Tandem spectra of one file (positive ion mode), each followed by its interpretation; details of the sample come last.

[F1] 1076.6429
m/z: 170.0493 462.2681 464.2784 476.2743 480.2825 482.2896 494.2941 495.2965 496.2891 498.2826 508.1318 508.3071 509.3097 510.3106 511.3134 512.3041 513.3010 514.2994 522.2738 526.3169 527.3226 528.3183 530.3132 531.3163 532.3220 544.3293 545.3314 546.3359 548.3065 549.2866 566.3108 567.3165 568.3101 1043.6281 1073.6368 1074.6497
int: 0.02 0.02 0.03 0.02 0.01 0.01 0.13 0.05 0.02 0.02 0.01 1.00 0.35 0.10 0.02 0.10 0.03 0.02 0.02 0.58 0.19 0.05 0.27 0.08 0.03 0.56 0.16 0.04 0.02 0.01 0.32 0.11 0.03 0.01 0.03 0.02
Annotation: Best ion formula, uncertain: C54H98N3O14S2+. Another ion of the same compound would help confirm this. Much of the strong signal is not assigned to this ion. Retention 4.7 min.

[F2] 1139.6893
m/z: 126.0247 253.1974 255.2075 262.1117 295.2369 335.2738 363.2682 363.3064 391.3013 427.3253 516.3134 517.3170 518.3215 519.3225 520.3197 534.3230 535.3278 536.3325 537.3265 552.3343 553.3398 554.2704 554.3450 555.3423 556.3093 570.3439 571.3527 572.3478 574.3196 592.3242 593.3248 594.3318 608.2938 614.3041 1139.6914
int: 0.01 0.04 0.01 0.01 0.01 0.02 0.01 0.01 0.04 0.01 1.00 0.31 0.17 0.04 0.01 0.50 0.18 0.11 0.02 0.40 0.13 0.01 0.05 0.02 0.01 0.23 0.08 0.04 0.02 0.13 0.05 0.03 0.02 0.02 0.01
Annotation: Best ion formula, uncertain: C60H103N2O14S2+. Another ion of the same compound would help confirm this. Much of the strong signal is not assigned to this ion. Retention 5.0 min.

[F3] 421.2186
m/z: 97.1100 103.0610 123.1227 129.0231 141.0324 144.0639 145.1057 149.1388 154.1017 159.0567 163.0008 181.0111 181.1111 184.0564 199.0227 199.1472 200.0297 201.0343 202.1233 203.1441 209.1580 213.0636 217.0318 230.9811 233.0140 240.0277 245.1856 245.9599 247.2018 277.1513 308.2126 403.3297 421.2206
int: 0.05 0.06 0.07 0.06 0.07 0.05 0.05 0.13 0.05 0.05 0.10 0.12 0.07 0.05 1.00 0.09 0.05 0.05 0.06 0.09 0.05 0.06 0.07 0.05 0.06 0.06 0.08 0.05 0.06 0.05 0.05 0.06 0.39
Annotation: Ion C21H34NaO7+, likely [M+Na]+ of C21H34O7; structure open. (p = 0.76). Retention 5.2 min.
Structure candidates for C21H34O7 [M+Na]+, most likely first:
- CC1=CC2C(C(C)C)CCC(C)(OC3OC(C(=O)O)C(O)C(O)C3O)C2CC1 (0.10)
- not listed (0.90)
Fragment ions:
- m/z 163.0008 C6H4NaO4+
- m/z 181.0111 C6H6NaO5+
- m/z 199.1472 C15H19+
- m/z 203.1441 C14H19O+
- m/z 217.0318 C6H10NaO7+
- m/z 245.1856 C15H26NaO+
- m/z 247.2018 C15H28NaO+
- m/z 421.2206 C21H34NaO7+ (precursor)

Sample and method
Source given for the study: animalia
Acquired on: maXis
Preparation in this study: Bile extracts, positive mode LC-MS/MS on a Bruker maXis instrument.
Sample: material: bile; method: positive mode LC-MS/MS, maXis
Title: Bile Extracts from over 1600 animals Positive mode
